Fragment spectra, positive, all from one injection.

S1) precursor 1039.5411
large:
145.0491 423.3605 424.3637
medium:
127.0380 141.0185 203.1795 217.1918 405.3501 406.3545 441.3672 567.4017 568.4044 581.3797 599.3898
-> Likely 3-Rha(1-2)Ara(1-2)GluA-22-DDMP Soyasaponenol B (NMR), CC1=C(O)C(=O)CC(OC2CC(C)(C)CC3C4=CCC5C6(C)CCC(OC7OC(C(=O)O)C(O)C(O)C7OC7OCC(O)C(O)C7OC7OC(C)C(O)C(O)C7O)C(C)(CO)C6CCC5(C)C4(C)CCC23C)O1 or a close isomer (C53H82O20, [M+H]+). RT = 443 s.
Chance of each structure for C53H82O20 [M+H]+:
- 3-Rha(1-2)Ara(1-2)GluA-22-DDMP Soyasaponenol B (NMR), CC1=C(O)C(=O)CC(OC2CC(C)(C)CC3C4=CCC5C6(C)CCC(OC7OC(C(=O)O)C(O)C(O)C7OC7OCC(O)C(O)C7OC7OC(C)C(O)C(O)C7O)C(C)(CO)C6CCC5(C)C4(C)CCC23C)O1: 0.80
- other: 0.20
Fragment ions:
- 127.0380 C6H7O3+
- 141.0185 C6H5O4+
- 145.0491 C6H9O4+
- 203.1795 C15H23+
- 405.3501 C30H45+
- 423.3605 C30H47O+
- 581.3797 C36H53O6+
- 599.3898 C36H55O7+

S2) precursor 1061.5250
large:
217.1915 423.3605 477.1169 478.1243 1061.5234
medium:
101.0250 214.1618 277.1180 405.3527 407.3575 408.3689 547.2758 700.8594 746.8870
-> The ion is C53H82NaO20+. Another ion of the same compound would help confirm this. RT = 447 s

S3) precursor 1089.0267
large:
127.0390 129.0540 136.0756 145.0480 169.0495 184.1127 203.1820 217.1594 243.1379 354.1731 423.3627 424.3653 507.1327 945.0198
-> Fragments with one fitting formula: 136.0756 C8H10NO+, 127.0390 C6H7O3+. Formula: undetermined. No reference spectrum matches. RT = 442 s

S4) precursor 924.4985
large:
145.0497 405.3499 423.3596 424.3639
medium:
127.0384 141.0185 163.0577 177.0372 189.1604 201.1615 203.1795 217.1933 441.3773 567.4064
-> Fragments with one fitting formula: 141.0185 C6H5O4+. Formula: undetermined. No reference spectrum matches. RT = 451 s

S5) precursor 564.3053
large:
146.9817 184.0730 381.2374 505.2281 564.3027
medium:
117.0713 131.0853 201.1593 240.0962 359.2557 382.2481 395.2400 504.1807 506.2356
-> A weak lead: LPC 20:5, C28H48NO7P, [M+Na]+. RT = 481 s.
Fragment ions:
- 131.0853 C10H11+
- 146.9817 C2H5NaO4P+
- 564.3027 precursor

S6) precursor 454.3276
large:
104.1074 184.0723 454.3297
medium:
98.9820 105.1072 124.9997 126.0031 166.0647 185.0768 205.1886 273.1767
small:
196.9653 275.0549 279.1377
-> Probably LPC O-14:0, C22H48NO6P, as [M+H]+. RT = 484 s.
Fragment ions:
- 104.1074 C5H14NO+
- 124.9997 C2H6O4P+
- 184.0723 C5H15NO4P+
- 454.3297 precursor

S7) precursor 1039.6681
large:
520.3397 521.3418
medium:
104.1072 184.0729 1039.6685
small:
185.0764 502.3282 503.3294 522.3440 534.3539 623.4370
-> Ion formula probably C52H101N2O14P2+. Much of the strong signal is not assigned to this ion. RT = 507 s

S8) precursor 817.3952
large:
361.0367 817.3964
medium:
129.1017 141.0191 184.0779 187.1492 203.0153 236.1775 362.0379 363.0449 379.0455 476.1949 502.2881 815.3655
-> Likely Betavulgaroside IV, CC1(C)CCC2(C(=O)O)CCC3(C)C(=CCC4C5(C)CCC(OC6OC(C(=O)O)C(O)C(OC(OCC(=O)O)C(O)C(=O)O)C6O)C(C)(C)C5CCC43C)C2C1 or a close isomer (C41H62O15, [M+Na]+). Class: Prenol lipids. RT = 484 s.
Chance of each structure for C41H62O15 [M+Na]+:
- Betavulgaroside IV, CC1(C)CCC2(C(=O)O)CCC3(C)C(=CCC4C5(C)CCC(OC6OC(C(=O)O)C(O)C(OC(OCC(=O)O)C(O)C(=O)O)C6O)C(C)(C)C5CCC43C)C2C1: 0.71
- other: 0.29
Fragment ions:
- 203.0153 C5H8NaO7+
- 361.0367 C11H14NaO12+
- 817.3964 precursor

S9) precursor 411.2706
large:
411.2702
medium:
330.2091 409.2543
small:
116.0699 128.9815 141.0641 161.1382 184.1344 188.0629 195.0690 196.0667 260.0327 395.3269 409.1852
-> Fragments with one fitting formula: 116.0699 C5H10NO2+. Formula: undetermined. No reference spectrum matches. RT = 434 s

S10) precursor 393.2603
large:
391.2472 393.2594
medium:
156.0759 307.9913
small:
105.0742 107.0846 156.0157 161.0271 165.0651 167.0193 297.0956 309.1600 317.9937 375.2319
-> Fragments with one fitting formula: 156.0759 C6H10N3O2+, 107.0846 C8H11+. Formula: undetermined. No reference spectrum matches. RT = 494 s

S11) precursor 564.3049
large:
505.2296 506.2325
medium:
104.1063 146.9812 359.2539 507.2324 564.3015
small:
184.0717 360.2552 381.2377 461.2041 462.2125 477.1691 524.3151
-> Probably LPC 20:5, C28H48NO7P, as [M+Na]+. RT = 486 s.
Fragment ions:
- 104.1063 C5H14NO+
- 146.9812 C2H5NaO4P+
- 359.2539 C21H36NaO3+
- 461.2041 C23H35NaO6P+ loss of C5H13NO
- 505.2296 C25H39NaO7P+ loss of C3H9N
- 564.3015 precursor

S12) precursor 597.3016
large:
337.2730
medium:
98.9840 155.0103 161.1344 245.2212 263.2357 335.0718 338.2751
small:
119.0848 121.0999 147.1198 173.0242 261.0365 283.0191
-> A weak lead: LPI 18:2, C27H49O12P, [M+H]+. RT = 497 s.
Fragment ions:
- 98.9840 H4O4P+
- 155.0103 C3H8O5P+
- 261.0365 C6H14O9P+
- 263.2357 C18H31O+
- 283.0191 C8H12O9P+
- 335.0718 C9H20O11P+
- 337.2730 C21H37O3+

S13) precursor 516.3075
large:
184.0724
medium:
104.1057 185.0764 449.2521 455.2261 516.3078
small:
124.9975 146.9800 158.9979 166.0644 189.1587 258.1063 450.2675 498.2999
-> Probably LPC 18:4 or its isomer PC O-18:4, C26H46NO7P, as [M+H]+. RT = 467 s.
Fragment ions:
- 166.0644 C12H8N+
- 184.0724 C5H15NO4P+
- 516.3078 precursor

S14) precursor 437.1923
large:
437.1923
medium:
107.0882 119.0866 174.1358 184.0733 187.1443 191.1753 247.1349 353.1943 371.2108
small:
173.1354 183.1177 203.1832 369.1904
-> Formula: undetermined. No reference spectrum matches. RT = 465 s

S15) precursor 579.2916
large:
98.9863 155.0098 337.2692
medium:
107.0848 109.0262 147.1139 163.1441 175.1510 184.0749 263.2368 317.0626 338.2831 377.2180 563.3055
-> The ion is C27H48O11P+. Another ion of the same compound would help confirm this. RT = 496 s

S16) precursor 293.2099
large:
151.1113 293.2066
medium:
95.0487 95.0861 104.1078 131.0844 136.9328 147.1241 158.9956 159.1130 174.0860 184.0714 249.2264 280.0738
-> Ion formula probably C18H29O3+. RT = 506 s.
Fragment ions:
- 95.0487 C6H7O+ loss of C12H22O2
- 95.0861 C7H11+ loss of C11H18O3
- 131.0844 C10H11+ loss of C8H18O3
- 151.1113 C10H15O+ loss of C8H14O2

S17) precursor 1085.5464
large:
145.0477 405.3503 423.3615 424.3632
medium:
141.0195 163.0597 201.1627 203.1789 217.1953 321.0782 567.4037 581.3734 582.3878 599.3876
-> [M+H]+ of C54H84O22; a weak lead is CC1=C(O)C(=O)CC(OC2CC(C)(C)CC3C4=CCC5C6(C)CCC(OC7OC(C(=O)O)C(O)C(O)C7OC7OC(CO)C(O)C(O)C7OC7OC(CO)C(O)C(O)C7O)C(C)(CO)C6CCC5(C)C4(C)CCC23C)O1 or something close to it. Class: Prenol lipids. RT = 434 s.
Chance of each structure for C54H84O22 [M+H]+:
- CC1=C(O)C(=O)CC(OC2CC(C)(C)CC3C4=CCC5C6(C)CCC(OC7OC(C(=O)O)C(O)C(O)C7OC7OC(CO)C(O)C(O)C7OC7OC(CO)C(O)C(O)C7O)C(C)(CO)C6CCC5(C)C4(C)CCC23C)O1: 0.68
- CC1=C(O)C(=O)CC(OC23CCC(C)(C)CC2C2=CCC4C5(C)CCC(OC6OC(C(=O)O)C(O)C(O)C6OC6OC(CO)C(O)C(O)C6OC6OC(CO)C(O)C(O)C6O)C(C)(CO)C5CCC4(C)C2(C)CC3C)O1: 0.07
- other: 0.25
Fragment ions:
- 163.0597 C6H11O5+
- 201.1627 C15H21+
- 203.1789 C15H23+
- 217.1953 C16H25+
- 405.3503 C30H45+
- 423.3615 C30H47O+

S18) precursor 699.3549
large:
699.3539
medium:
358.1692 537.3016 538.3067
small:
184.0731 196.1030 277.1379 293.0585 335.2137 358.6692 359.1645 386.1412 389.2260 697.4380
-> Neutral losses: C6H10O5 to 537.3016. Formula: undetermined. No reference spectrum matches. RT = 477 s

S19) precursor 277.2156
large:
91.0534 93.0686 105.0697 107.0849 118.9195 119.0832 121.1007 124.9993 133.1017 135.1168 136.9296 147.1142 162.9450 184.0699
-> Fragments with one fitting formula: 135.1168 C10H15+, 133.1017 C10H13+, 121.1007 C9H13+, 107.0849 C8H11+, 105.0697 C8H9+, 91.0534 C7H7+. Formula: undetermined. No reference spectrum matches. RT = 502 s

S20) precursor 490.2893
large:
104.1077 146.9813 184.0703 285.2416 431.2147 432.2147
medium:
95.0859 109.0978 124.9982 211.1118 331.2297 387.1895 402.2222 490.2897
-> A weak lead: LPC 14:0, C22H46NO7P, [M+Na]+. RT = 475 s.
Fragment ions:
- 95.0859 C7H11+
- 104.1077 C5H14NO+
- 146.9813 C2H5NaO4P+
- 211.1118 C15H15O+
- 285.2416 C17H33O3+
- 387.1895 C17H33NaO6P+ loss of C5H13NO
- 431.2147 C19H37NaO7P+ loss of C3H9N
- 490.2897 precursor

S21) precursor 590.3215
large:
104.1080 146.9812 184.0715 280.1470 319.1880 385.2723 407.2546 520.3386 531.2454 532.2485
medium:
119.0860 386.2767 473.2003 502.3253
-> A weak lead: LPC 22:6, C30H50NO7P, [M+Na]+. RT = 506 s.
Fragment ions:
- 119.0860 C9H11+
- 146.9812 C2H5NaO4P+
- 184.0715 C9H12O4+•
- 386.2767 C19H42NNaO3P+
- 531.2454 C27H41NaO7P+ loss of C3H9N

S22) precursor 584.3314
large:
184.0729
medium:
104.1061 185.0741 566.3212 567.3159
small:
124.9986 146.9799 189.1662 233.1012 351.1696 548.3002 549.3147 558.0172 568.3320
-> Probably PC 22:5, C30H50NO8P, as [M+H]+. RT = 441 s.
Fragment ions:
- 104.1061 C5H14NO+
- 124.9986 C2H6O4P+
- 184.0729 C5H15NO4P+
- 566.3212 C30H49NO7P+ loss of H2O

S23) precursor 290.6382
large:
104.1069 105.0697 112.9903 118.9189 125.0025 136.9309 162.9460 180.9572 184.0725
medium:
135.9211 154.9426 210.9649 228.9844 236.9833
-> Formula: undetermined. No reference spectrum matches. RT = 490 s

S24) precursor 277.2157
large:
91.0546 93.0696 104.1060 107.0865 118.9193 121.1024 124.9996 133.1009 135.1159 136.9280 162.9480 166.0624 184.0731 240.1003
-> Fragments with one fitting formula: 135.1159 C10H15+, 133.1009 C10H13+, 93.0696 C7H9+, 91.0546 C7H7+. Formula: undetermined. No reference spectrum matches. RT = 500 s

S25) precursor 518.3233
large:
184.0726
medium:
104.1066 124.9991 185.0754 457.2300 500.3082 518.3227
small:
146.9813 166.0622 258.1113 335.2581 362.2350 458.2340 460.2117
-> A weak lead: LPC 18:3, C26H48NO7P, [M+H]+. A better scan would help confirm this. RT = 491 s.
Fragment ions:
- 104.1066 C5H14NO+
- 124.9991 C2H6O4P+
- 184.0726 C5H15NO4P+
- 518.3227 precursor

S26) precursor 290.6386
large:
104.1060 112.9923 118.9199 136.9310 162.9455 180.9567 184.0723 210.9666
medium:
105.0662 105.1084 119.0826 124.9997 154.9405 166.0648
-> Formula: undetermined. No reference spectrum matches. RT = 488 s

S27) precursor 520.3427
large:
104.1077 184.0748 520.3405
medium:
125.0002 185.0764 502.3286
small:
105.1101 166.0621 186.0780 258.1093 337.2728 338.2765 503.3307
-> C26H51NO7P+; most likely C26H50NO7P as [M+H]+. No structure assigned. Class: Glycerophospholipids. RT = 507 s.
Fragment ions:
- 104.1077 C5H14NO+
- 125.0002 C2H6O4P+
- 184.0748 C12H10NO+
- 258.1093 C8H21NO6P+
- 502.3286 C26H49NO6P+ loss of H2O
- 520.3405 precursor

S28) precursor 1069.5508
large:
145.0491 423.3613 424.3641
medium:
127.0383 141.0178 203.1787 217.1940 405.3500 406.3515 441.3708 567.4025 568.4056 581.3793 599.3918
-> Likely Soyasaponin bg, CC1=C(O)C(=O)CC(OC2CC(C)(C)CC3C4=CCC5C6(C)CCC(OC7OC(C(=O)O)C(O)C(O)C7OC7OC(CO)C(O)C(O)C7OC7OC(C)C(O)C(O)C7O)C(C)(CO)C6CCC5(C)C4(C)CCC23C)O1 or a close isomer (C54H84O21, [M+H]+). RT = 437 s.
Chance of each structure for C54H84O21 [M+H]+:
- Soyasaponin bg, CC1=C(O)C(=O)CC(OC2CC(C)(C)CC3C4=CCC5C6(C)CCC(OC7OC(C(=O)O)C(O)C(O)C7OC7OC(CO)C(O)C(O)C7OC7OC(C)C(O)C(O)C7O)C(C)(CO)C6CCC5(C)C4(C)CCC23C)O1: 0.72
- other: 0.28
Fragment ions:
- 127.0383 C6H7O3+
- 141.0178 C6H5O4+
- 145.0491 C6H9O4+
- 203.1787 C15H23+
- 217.1940 C16H25+
- 405.3500 C30H45+
- 423.3613 C30H47O+
- 441.3708 C30H49O2+
- 599.3918 C36H55O7+

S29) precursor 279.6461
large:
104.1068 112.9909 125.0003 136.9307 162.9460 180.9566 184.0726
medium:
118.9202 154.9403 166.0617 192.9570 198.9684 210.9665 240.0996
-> Formula: undetermined. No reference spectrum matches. RT = 506 s

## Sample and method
Source given for the study: Mus musculus
MS platform: maXis
Preparation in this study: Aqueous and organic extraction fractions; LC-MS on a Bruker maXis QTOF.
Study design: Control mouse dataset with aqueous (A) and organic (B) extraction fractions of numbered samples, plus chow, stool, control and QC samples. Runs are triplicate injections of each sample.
Material: chow diet
Extract: aqueous
Study: Mouse dataset
